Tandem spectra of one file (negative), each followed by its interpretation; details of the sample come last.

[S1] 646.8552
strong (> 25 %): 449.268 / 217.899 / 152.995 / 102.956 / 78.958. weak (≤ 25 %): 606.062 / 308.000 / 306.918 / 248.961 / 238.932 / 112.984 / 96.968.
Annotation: Reads as inorganic or metal-containing ion. A better scan would help confirm this. The spectrum may be mixed. Retention time: 10.9 min. Collision energy 40.

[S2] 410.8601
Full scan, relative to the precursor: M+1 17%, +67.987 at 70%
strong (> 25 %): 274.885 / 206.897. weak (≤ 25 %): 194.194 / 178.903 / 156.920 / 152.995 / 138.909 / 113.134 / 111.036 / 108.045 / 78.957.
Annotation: Reads as inorganic or metal-containing ion. Retention time: 10.9 min. Collision energy 40.

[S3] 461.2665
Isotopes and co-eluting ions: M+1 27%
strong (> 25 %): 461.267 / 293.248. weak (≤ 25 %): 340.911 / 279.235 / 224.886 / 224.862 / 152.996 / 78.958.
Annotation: Tentative composition C23H42O7P-. Retention time: 10.9 min. Collision energy 40.
Fragment ions: 78.958 O3P- | 152.996 C3H6O5P- | 293.248 C19H33O2- | 461.267 C23H42O7P- (precursor)
Structure candidates for C23H43O7P [M-H]-, most likely first: 23% CCCCCC=CCC=CCCCCCCCC(=O)OCC(O)COP(=O)(O)OCC | 77% something else

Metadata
Source: Edwardsiella tarda
Instrument: Agilent 6470A
Treatment: control (no arginine)
Time: 5 h
Medium: M9 minimal medium
Material: Bacterial cells
Strain: ATCC 15947
Sample metadata: sample source: Wild-type
Data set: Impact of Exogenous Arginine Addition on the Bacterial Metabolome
